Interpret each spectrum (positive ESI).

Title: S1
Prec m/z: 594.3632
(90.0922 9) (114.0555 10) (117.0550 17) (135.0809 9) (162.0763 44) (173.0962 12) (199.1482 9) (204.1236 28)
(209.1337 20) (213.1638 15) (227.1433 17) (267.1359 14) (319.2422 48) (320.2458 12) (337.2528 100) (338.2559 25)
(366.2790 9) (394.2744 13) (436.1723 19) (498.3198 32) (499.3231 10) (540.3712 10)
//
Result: Tentative composition C32H52NO9+. Class: Steroids and steroid derivatives. It comes off at 613 s.
Assigned peaks: 498.3198 C27H46O8+•; 436.1723 C22H28O9+•; 394.2744 C23H38O5+•; 366.2790 C25H36NO+; 337.2528 C24H33O+; 319.2422 C24H31+; 227.1433 C16H19O+; 213.1638 C16H21+; 209.1337 C16H17+; 204.1236 C9H18NO4+; 199.1482 C15H19+; 173.0962 C12H13O+; 162.0763 C6H12NO4+; 135.0809 C9H11O+; 117.0550 C5H9O3+; 114.0555 C5H8NO2+; 90.0922 C4H12NO+

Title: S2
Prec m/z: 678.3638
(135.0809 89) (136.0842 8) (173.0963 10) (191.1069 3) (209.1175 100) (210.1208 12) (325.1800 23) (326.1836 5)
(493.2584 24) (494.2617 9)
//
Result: [M+NH4]+ of C39H48O9; best candidate, uncertain: CC(C)(c1ccc(OCC(O)CO)cc1)c1ccc(OCC(O)COc2ccc(C(C)(C)c3ccc(OCC(O)CO)cc3)cc2)cc1. It comes off at 614 s.
Candidates for C39H48O9 [M+NH4]+, with the chance of each: CC(C)(c1ccc(OCC(O)CO)cc1)c1ccc(OCC(O)COc2ccc(C(C)(C)c3ccc(OCC(O)CO)cc3)cc2)cc1 56%; COC(O)COc1ccc(C(C)(C)c2ccc(OCC(O)COc3ccc(C(C)(C)c4ccc(OCC(O)OC)cc4)cc3)cc2)cc1 9%; other 35%
Assigned peaks: 493.2584 C30H37O6+ loss of C9H15NO3; 325.1800 C21H25O3+; 209.1175 C12H17O3+; 173.0963 C12H13O+; 135.0809 C9H11O+

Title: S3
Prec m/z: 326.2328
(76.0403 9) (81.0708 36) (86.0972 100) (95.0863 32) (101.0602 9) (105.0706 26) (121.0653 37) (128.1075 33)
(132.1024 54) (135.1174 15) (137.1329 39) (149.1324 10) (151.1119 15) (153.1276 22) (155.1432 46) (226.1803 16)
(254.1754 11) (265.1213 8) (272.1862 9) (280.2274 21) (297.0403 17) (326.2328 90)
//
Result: Tentatively N-<9,10-dihydrojasmonoyl>-(S)-isoleucine, CCCCCC1C(=O)CCC1CC(=O)NC(C(=O)O)C(C)CC or a related isomer (C18H31NO4, [M+H]+). It comes off at 615 s.
Candidates for C18H31NO4 [M+H]+, with the chance of each: N-<9,10-dihydrojasmonoyl>-(S)-isoleucine, CCCCCC1C(=O)CCC1CC(=O)NC(C(=O)O)C(C)CC 58%; other 42%
Assigned peaks: 326.2328 precursor; 280.2274 C17H30NO2+ loss of CH2O2; 272.1862 C14H26NO4+ loss of C4H6; 254.1754 C14H24NO3+ loss of C4H8O; 226.1803 C13H24NO2+ loss of C5H8O2; 155.1432 C10H19O+ loss of C8H13NO3; 153.1276 C10H17O+ loss of C8H15NO3; 151.1119 C10H15O+ loss of C8H17NO3; 149.1324 C11H17+ loss of C7H15NO4; 137.1329 C10H17+ loss of C8H15NO4; 135.1174 C10H15+ loss of C8H17NO4; 132.1024 C6H14NO2+ loss of C12H18O2; 128.1075 C7H14NO+ loss of C11H18O3; 121.0653 C8H9O+; 105.0706 C8H9+; 101.0602 C5H9O2+; 95.0863 C7H11+; 86.0972 C5H12N+; 81.0708 C6H9+; 76.0403 C2H6NO2+

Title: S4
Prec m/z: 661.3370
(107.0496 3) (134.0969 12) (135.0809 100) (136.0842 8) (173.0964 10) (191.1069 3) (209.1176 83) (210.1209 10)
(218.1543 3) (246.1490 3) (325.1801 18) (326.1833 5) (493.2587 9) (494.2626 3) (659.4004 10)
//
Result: [M+H]+ of C39H48O9; best candidate, uncertain: CC(C)(c1ccc(OCC(O)CO)cc1)c1ccc(OCC(O)COc2ccc(C(C)(C)c3ccc(OCC(O)CO)cc3)cc2)cc1. It comes off at 615 s.
Candidates for C39H48O9 [M+H]+, with the chance of each: CC(C)(c1ccc(OCC(O)CO)cc1)c1ccc(OCC(O)COc2ccc(C(C)(C)c3ccc(OCC(O)CO)cc3)cc2)cc1 66%; COC(O)COc1ccc(C(C)(C)c2ccc(OCC(O)COc3ccc(C(C)(C)c4ccc(OCC(O)OC)cc4)cc3)cc2)cc1 11%; other 23%
Assigned peaks: 493.2587 C30H37O6+ loss of C9H12O3; 325.1801 C21H25O3+; 209.1176 C12H17O3+; 173.0964 C12H13O+; 135.0809 C9H11O+

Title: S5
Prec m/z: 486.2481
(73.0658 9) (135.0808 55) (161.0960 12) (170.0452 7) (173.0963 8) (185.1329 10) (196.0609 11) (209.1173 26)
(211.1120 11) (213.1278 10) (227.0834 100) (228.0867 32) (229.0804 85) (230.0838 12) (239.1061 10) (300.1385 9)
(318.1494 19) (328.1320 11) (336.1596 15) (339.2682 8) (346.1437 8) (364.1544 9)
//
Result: Tentative composition C27H36NO7+. This ion alone may not settle the call. It comes off at 615 s.

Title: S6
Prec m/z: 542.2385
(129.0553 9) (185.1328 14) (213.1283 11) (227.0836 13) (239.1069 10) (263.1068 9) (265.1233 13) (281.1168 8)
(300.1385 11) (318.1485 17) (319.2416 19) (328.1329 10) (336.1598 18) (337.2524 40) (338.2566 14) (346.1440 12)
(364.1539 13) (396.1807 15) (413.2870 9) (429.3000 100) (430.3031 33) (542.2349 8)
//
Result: The ion is C29H36NO9+. This ion alone may not settle the call. It comes off at 615 s.
Assigned peaks: 542.2349 precursor; 396.1807 C23H26NO5+ loss of C6H10O4; 364.1539 C22H22NO4+ loss of C7H14O5; 346.1440 C22H20NO3+ loss of C7H16O6; 337.2524 C24H33O+; 336.1598 C21H22NO3+; 328.1329 C19H20O5+•; 319.2416 C24H31+; 318.1485 C21H20NO2+; 300.1385 C21H18NO+; 281.1168 C18H17O3+; 265.1233 C18H17O2+; 263.1068 C18H15O2+; 239.1069 C16H15O2+; 213.1283 C15H17O+; 185.1328 C14H17+; 129.0553 C6H9O3+

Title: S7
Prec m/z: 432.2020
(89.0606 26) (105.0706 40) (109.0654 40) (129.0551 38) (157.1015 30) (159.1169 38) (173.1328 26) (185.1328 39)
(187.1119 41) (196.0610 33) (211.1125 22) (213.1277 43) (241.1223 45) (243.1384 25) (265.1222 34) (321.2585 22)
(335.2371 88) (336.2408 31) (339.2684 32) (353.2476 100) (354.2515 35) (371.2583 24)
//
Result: Probably not a sample metabolite as such: calcium adduct ion, CaC18H33N4O4Na+. It comes off at 615 s.

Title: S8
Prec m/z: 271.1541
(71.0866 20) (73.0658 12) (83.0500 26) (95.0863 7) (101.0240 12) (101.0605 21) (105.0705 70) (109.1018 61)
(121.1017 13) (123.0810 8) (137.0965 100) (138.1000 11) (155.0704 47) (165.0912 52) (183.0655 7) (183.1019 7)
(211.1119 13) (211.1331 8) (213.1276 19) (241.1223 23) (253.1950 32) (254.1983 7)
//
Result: C14H23O5+; most likely C14H22O5 as [M+H]+. No structure assigned. It comes off at 616 s.
Assigned peaks: 211.1331 C12H19O3+ loss of C2H4O2; 183.1019 C10H15O3+ loss of C4H8O2; 183.0655 C9H11O4+ loss of C5H12O; 165.0912 C10H13O2+ loss of C4H10O3; 155.0704 C8H11O3+ loss of C6H12O2; 137.0965 C9H13O+ loss of C5H10O4; 123.0810 C8H11O+ loss of C6H12O4; 121.1017 C9H13+ loss of C5H10O5; 109.1018 C8H13+ loss of C6H10O5; 105.0705 C8H9+ loss of C6H14O5; 101.0605 C5H9O2+ loss of C9H14O3; 101.0240 C4H5O3+ loss of C10H18O2; 95.0863 C7H11+ loss of C7H12O5; 83.0500 C5H7O+ loss of C9H16O4; 73.0658 C4H9O+ loss of C10H14O4; 71.0866 C5H11+

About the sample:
Organism or sample type: Fusarium fujikuroi
Acquired on: Q Exactive
Treatment: unconditioned medium control
Material: culture extract
Medium: low-nitrogen ICI medium (6 mM NH4NO3)
Project: Fusarium
Repository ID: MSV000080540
